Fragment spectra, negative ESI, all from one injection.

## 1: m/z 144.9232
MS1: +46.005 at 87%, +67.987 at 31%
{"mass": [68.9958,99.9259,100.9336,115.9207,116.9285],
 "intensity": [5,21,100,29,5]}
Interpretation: Likely inorganic or metal-containing ion. tR 13.2 min. Collision energy 60.

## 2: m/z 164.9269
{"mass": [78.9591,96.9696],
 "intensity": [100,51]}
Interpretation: Likely inorganic or metal-containing ion. The spectrum may be mixed. tR 13.2 min. Collision energy 60.

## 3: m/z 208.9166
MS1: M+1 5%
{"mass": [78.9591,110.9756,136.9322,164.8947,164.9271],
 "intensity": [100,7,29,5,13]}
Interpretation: Likely inorganic or metal-containing ion. tR 13.2 min. Collision energy 60.

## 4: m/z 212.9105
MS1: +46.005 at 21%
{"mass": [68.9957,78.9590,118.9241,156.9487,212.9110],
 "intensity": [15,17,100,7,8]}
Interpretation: Likely inorganic or metal-containing ion. tR 13.2 min. Collision energy 60.

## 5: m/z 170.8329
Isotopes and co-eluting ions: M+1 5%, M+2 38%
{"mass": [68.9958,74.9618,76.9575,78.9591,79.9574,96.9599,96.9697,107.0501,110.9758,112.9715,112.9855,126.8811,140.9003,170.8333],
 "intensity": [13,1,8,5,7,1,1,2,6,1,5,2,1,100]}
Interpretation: Likely inorganic or metal-containing ion. tR 13.2 min. Collision energy 60.

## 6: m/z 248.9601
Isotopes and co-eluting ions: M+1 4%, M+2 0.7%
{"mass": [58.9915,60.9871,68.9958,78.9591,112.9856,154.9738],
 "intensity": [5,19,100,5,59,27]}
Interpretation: Likely inorganic or metal-containing ion. tR 13.2 min. Collision energy 60.

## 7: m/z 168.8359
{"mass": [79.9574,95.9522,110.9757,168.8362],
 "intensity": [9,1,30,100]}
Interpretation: Likely inorganic or metal-containing ion. tR 13.2 min. Collision energy 60.

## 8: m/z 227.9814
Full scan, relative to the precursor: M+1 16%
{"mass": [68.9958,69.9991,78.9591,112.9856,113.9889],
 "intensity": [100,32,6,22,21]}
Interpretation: Composition C4HF6O4-; not identified further. What was isolated is the M+1 isotope of that ion. tR 13.2 min. Collision energy 60.

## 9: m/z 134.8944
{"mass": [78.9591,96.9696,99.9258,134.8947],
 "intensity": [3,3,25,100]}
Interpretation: Likely inorganic or metal-containing ion. tR 13.2 min. Collision energy 60.

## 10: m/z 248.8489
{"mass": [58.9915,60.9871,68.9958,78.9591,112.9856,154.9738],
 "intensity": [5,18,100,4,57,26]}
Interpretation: Likely inorganic or metal-containing ion. The spectrum may be mixed. tR 13.2 min. Collision energy 60.

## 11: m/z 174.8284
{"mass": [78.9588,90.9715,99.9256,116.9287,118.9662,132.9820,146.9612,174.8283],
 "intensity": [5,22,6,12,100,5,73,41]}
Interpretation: Likely inorganic or metal-containing ion. The spectrum may be mixed. tR 13.3 min. Collision energy 60.

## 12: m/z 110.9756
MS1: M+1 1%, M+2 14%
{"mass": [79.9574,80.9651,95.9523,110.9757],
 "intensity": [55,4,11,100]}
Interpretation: [M-H]- of CH4O4S, probably Methyl bisulfate, COS(=O)(=O)O. tR 13.3 min. Collision energy 60.
Assigned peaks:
m/z 80.9651 HO3S- (loss of CH2O)
m/z 110.9757 precursor
Structure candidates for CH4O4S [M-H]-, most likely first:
Methyl bisulfate, COS(=O)(=O)O, p=81%
something else, p=19%

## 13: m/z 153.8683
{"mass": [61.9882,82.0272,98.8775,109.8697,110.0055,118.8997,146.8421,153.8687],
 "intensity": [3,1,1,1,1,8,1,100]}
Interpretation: Likely inorganic or metal-containing ion. tR 13.3 min. Collision energy 60.

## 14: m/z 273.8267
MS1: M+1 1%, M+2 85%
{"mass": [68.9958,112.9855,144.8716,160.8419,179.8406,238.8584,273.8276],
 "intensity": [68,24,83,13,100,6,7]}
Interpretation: Likely inorganic or metal-containing ion. tR 13.3 min. Collision energy 60.

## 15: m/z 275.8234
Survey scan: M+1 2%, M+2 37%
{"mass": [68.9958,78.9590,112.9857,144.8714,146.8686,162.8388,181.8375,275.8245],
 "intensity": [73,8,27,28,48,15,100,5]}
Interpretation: Likely inorganic or metal-containing ion. tR 13.3 min. Collision energy 60.

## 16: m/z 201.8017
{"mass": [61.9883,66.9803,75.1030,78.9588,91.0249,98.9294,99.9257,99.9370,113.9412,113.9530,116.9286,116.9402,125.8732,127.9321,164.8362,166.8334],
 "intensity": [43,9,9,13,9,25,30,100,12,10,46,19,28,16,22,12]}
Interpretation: Likely inorganic or metal-containing ion. tR 13.3 min. Collision energy 60.

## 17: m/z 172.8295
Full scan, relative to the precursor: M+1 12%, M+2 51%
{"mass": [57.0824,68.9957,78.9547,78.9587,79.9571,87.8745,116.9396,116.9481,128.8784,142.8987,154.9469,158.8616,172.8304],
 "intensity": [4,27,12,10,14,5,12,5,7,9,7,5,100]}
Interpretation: Likely inorganic or metal-containing ion. tR 13.3 min. Collision energy 60.

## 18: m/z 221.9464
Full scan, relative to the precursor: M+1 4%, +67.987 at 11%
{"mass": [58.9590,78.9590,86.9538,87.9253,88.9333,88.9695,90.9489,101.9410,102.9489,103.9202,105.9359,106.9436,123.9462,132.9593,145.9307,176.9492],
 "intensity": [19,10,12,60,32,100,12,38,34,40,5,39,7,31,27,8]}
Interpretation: Likely inorganic or metal-containing ion. tR 13.3 min. Collision energy 60.

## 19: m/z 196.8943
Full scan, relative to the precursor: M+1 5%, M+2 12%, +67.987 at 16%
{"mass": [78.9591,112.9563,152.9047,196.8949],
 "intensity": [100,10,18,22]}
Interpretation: Likely inorganic or metal-containing ion. tR 13.3 min. Collision energy 60.

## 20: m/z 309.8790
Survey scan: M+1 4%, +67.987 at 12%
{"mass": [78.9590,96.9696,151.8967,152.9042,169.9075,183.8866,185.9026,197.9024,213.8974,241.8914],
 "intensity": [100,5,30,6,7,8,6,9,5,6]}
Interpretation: Likely inorganic or metal-containing ion. tR 13.4 min. Collision energy 60.

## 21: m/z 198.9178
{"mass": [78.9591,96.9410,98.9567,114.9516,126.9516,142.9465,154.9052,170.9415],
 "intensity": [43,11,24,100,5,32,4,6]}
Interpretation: Likely inorganic or metal-containing ion. The spectrum may be mixed. tR 13.4 min. Collision energy 60.

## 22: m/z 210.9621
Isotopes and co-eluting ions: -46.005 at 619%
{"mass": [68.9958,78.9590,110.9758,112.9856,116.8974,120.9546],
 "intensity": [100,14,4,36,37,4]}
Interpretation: Tentative composition C2H5NaO8P-. Another ion of the same compound would help confirm this. tR 13.4 min. Collision energy 60.
Assigned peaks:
m/z 68.9958 CH2NaO2- (loss of CH3O6P)
m/z 78.9590 O3P- (loss of C2H5NaO5)
m/z 112.9856 C2H2NaO4- (loss of H3PO4)

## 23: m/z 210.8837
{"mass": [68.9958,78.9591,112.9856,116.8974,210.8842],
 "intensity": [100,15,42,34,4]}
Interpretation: Likely inorganic or metal-containing ion. The spectrum may be mixed. tR 13.4 min. Collision energy 60.

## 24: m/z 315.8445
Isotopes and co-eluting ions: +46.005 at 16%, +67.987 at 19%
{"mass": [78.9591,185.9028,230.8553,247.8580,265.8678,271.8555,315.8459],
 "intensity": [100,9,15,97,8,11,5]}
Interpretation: Likely inorganic or metal-containing ion. tR 13.4 min. Collision energy 60.

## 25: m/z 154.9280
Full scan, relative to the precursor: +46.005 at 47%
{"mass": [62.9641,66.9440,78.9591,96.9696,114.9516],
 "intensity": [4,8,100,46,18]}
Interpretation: Likely inorganic or metal-containing ion. tR 13.4 min. Collision energy 60.

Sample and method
MS platform: Thermo Q Exactive Orbitrap
Method: negative mode
Run type: standard
Material: salicylic acid, abscisic acid, jasmonic acid, hydroxytyrosol mix
Sample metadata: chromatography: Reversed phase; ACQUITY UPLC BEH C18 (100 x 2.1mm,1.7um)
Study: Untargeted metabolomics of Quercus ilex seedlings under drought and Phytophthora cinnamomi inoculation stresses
